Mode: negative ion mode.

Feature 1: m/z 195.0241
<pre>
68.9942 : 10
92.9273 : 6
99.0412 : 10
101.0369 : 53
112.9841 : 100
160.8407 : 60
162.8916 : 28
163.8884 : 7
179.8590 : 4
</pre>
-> Likely inorganic or metal-containing ion. The spectrum may be mixed. RT = 33.1 min Collision energy 21.5.

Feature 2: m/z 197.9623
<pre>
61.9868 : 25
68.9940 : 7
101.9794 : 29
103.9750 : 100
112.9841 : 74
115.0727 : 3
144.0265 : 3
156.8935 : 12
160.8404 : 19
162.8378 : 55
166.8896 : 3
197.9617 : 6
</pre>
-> Likely inorganic or metal-containing ion. The spectrum may be mixed. RT = 33.1 min Collision energy 21.5.

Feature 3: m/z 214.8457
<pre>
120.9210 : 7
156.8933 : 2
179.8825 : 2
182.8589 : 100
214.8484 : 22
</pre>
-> Likely inorganic or metal-containing ion. This scan alone may not settle the call. The spectrum may be mixed. RT = 33.1 min Collision energy 21.5.

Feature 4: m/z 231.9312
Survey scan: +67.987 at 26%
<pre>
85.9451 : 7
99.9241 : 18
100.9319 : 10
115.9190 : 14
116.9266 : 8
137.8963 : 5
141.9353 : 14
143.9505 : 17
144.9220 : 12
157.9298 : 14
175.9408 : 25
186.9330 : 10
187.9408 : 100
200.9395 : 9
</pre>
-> Likely inorganic or metal-containing ion. RT = 33.1 min Collision energy 21.5.

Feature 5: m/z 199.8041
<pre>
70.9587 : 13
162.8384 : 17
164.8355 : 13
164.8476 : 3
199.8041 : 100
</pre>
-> Likely inorganic or metal-containing ion. RT = 33.1 min Collision energy 21.5.

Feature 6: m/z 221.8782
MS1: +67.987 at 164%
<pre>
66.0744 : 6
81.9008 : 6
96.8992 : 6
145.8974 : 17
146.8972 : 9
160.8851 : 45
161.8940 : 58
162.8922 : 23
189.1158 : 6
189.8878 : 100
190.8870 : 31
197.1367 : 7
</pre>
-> Likely inorganic or metal-containing ion. RT = 33.1 min Collision energy 21.5.

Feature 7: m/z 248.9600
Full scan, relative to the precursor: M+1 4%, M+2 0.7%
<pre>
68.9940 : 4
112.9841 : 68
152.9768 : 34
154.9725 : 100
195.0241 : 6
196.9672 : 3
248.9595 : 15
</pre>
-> Likely inorganic or metal-containing ion. RT = 33.1 min Collision energy 21.5.

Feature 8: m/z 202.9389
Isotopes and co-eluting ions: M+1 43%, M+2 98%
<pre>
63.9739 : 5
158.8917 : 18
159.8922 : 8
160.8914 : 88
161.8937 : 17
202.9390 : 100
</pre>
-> Likely inorganic or metal-containing ion. RT = 33.1 min Collision energy 21.5.

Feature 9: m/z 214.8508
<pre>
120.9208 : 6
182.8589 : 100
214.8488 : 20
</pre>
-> Likely inorganic or metal-containing ion. This scan alone may not settle the call. The spectrum may be mixed. RT = 33.1 min Collision energy 21.5.

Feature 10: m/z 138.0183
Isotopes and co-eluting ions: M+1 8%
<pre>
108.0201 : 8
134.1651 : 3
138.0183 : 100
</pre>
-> Likely inorganic or metal-containing ion. This scan alone may not settle the call. RT = 33.1 min Collision energy 21.5.

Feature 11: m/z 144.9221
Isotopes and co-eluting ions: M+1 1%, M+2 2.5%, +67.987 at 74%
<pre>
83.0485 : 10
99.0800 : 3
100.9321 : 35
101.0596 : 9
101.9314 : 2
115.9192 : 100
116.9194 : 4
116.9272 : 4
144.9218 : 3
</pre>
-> Likely inorganic or metal-containing ion. RT = 33.1 min Collision energy 21.5.

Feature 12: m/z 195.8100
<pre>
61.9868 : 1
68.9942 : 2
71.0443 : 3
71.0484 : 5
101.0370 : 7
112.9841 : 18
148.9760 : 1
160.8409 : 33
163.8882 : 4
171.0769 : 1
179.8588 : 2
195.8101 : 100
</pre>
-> Likely inorganic or metal-containing ion. RT = 33.1 min Collision energy 21.5.

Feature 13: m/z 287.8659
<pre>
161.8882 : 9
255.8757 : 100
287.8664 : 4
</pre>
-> Likely inorganic or metal-containing ion. This scan alone may not settle the call. RT = 33.1 min Collision energy 21.5.

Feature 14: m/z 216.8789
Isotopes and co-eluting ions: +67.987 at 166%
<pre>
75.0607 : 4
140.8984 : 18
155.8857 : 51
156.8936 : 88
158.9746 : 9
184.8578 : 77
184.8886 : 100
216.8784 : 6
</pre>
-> Likely inorganic or metal-containing ion. RT = 33.1 min Collision energy 21.5.

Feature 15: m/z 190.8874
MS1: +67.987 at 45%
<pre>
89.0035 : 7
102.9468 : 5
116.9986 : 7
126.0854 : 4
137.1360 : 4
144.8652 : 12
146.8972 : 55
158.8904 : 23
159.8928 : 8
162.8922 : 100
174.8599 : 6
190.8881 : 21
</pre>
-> Likely inorganic or metal-containing ion. RT = 33.1 min Collision energy 21.5.

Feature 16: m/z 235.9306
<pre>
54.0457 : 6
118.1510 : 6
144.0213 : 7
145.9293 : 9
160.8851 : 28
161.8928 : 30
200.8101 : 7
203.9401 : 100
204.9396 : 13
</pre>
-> Likely inorganic or metal-containing ion. The spectrum may be mixed. RT = 33.1 min Collision energy 21.5.

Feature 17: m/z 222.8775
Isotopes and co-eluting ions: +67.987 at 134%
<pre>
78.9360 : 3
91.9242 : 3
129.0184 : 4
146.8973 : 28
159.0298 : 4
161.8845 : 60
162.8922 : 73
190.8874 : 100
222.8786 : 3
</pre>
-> Likely inorganic or metal-containing ion. RT = 33.1 min Collision energy 21.5.

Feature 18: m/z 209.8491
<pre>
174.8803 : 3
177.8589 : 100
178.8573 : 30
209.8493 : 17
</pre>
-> Likely inorganic or metal-containing ion. RT = 33.1 min Collision energy 21.5.

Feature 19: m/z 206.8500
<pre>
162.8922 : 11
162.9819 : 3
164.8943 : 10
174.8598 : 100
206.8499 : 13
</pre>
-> Likely inorganic or metal-containing ion. RT = 33.1 min Collision energy 21.5.

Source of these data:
Sample origin: Solanum lycopersicum
Instrument: Thermo Q Exactive Plus Orbitrap
Study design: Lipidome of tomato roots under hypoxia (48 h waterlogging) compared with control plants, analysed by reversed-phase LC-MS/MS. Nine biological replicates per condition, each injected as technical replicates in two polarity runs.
Sample metadata: material: roots; treatment: hypoxia (48 h waterlogging); strain: Moneymaker; extract: isopropanol/chloroform/methanol lipid extraction; method: C30 reversed phase, negative mode
Data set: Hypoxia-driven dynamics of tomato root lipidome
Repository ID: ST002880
